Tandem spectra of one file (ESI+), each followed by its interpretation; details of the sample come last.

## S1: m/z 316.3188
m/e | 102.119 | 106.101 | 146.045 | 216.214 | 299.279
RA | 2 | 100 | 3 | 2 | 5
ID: Best ion formula, uncertain: C19H42NO2+. A better scan would help confirm this. Some main peaks are unassigned, so the spectrum may be mixed. Retention time: 671 s.

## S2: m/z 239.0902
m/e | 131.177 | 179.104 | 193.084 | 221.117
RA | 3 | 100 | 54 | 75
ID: Best ion formula, uncertain: C12H15O5+. A better scan would help confirm this. Some main peaks are unassigned, so the spectrum may be mixed. Retention time: 608 s.

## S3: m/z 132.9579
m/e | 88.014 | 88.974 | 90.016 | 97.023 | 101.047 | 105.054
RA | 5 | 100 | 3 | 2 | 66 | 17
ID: Reads as inorganic or metal-containing ion. A better scan would help confirm this. Confidence 0.70. Retention time: 569 s.

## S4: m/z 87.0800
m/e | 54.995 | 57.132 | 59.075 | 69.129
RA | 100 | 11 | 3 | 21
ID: Best ion formula, uncertain: C5H11O+. A better scan would help confirm this. Some main peaks are unassigned, so the spectrum may be mixed. Retention time: 713 s.

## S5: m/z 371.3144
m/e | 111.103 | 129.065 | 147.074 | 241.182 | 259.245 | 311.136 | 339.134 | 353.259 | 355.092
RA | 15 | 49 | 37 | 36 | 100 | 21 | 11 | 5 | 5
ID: Best ion formula, uncertain: C22H43O4+. A better scan would help confirm this. Confidence 0.74. Retention time: 702 s.
Annotated peaks: 259.245: C19H31+; 241.182: C14H25O3+

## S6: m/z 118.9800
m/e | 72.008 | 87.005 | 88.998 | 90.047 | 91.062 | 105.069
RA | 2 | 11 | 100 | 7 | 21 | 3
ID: Reads as inorganic or metal-containing ion. A better scan would help confirm this. Confidence 0.78. Retention time: 626 s.

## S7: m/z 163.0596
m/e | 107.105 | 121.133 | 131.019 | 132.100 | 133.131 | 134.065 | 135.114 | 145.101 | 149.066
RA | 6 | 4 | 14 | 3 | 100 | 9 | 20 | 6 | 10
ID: Best ion formula, uncertain: C6H11O5+. A better scan would help confirm this. Some main peaks are unassigned, so the spectrum may be mixed. Retention time: 629 s.

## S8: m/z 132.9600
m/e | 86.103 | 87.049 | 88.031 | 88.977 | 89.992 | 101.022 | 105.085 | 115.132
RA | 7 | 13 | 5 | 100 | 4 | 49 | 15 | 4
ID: Reads as inorganic or metal-containing ion. A better scan would help confirm this. Confidence 0.78. Retention time: 562 s.

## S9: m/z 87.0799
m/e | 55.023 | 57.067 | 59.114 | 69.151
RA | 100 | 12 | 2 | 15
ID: Best ion formula, uncertain: C5H11O+. A better scan would help confirm this. Some main peaks are unassigned, so the spectrum may be mixed. Retention time: 718 s.

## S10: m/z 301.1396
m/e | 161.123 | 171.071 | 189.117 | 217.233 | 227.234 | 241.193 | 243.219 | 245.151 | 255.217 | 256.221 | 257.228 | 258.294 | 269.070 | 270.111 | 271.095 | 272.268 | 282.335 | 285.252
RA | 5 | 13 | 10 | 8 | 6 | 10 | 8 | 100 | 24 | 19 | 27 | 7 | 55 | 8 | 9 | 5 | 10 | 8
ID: Best ion formula, uncertain: C16H22NaO4+. This ion alone may not settle the call. Some main peaks are unassigned, so the spectrum may be mixed. Retention time: 718 s.

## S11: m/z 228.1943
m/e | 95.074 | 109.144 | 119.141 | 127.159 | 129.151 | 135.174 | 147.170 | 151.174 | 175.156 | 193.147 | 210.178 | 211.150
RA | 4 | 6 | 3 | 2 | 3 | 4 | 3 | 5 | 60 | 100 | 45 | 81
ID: Composition C13H26NO2+; not identified further. A better scan would help confirm this. Retention time: 665 s.

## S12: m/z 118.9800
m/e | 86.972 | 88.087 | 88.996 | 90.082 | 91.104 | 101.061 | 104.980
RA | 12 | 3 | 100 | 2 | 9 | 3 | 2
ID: Reads as inorganic or metal-containing ion. A better scan would help confirm this. Confidence 0.78. Retention time: 571 s.

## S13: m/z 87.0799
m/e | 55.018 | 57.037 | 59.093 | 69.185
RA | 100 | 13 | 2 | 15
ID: Best ion formula, uncertain: C5H11O+. A better scan would help confirm this. Some main peaks are unassigned, so the spectrum may be mixed. Retention time: 720 s.

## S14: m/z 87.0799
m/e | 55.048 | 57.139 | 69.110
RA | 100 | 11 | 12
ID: Composition C5H11O+; not identified further. A better scan would help confirm this. Some main peaks are unassigned, so the spectrum may be mixed. Retention time: 719 s.

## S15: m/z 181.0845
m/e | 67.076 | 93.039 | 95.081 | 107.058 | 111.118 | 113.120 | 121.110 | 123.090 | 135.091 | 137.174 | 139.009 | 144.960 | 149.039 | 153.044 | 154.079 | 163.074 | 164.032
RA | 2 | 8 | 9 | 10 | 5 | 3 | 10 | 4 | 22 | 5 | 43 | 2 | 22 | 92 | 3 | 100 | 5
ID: Best ion formula, uncertain: C10H13O3+. A better scan would help confirm this. Some main peaks are unassigned, so the spectrum may be mixed. Retention time: 668 s.

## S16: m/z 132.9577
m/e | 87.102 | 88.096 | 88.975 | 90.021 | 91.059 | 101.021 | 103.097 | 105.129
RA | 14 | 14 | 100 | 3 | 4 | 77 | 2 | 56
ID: Reads as inorganic or metal-containing ion. A better scan would help confirm this. Confidence 0.78. Retention time: 613 s.

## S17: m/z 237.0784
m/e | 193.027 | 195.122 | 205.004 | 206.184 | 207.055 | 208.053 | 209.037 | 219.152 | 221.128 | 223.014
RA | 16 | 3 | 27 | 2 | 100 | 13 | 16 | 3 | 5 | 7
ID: Reads as siloxane background ion. A better scan would help confirm this. Confidence 0.93. Retention time: 691 s.

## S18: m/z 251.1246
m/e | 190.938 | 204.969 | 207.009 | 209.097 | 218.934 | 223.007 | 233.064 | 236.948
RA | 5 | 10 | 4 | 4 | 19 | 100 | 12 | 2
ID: Best ion formula, uncertain: C12H20NaO4+. This ion alone may not settle the call. Some main peaks are unassigned, so the spectrum may be mixed. Retention time: 551 s.

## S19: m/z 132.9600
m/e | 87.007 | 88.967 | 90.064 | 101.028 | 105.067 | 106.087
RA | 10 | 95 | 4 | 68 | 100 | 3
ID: Reads as inorganic or metal-containing ion. A better scan would help confirm this. Confidence 0.78. Retention time: 647 s.

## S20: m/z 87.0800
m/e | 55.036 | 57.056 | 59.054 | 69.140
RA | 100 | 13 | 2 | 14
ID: Best ion formula, uncertain: C5H11O+. Some main peaks are unassigned, so the spectrum may be mixed. Retention time: 715 s.

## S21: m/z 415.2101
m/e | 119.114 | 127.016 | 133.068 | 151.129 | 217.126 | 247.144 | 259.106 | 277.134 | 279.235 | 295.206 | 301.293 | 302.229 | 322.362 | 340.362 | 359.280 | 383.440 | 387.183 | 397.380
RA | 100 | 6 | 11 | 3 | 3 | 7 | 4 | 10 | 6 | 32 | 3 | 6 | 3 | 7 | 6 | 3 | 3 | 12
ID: Best ion formula, uncertain: C24H31O6+. A better scan would help confirm this. Some main peaks are unassigned, so the spectrum may be mixed. Retention time: 697 s.

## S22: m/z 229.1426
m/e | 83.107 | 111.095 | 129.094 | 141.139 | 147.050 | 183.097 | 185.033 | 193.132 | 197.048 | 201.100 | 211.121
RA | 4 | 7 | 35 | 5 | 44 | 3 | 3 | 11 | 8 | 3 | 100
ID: Best ion formula, uncertain: C12H21O4+. A better scan would help confirm this. Some main peaks are unassigned, so the spectrum may be mixed. Retention time: 544 s.

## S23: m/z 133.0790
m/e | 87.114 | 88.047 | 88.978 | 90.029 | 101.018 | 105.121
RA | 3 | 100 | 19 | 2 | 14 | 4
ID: Best ion formula, uncertain: C5H13N2S+. A better scan would help confirm this. Some main peaks are unassigned, so the spectrum may be mixed. Retention time: 576 s.

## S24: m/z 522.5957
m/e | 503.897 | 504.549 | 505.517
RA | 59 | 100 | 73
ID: Best ion formula, uncertain: C36H76N+. Retention time: 716 s.

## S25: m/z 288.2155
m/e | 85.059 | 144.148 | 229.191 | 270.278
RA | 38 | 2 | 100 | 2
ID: Best ion formula, uncertain: C15H30NO4+. A better scan would help confirm this. Some main peaks are unassigned, so the spectrum may be mixed. Retention time: 627 s.

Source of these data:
Source: Homo sapiens
Mass spectrometer: LTQ Orbitrap Velos (Thermo Scientific)
Sample: material: maternal plasma
Project: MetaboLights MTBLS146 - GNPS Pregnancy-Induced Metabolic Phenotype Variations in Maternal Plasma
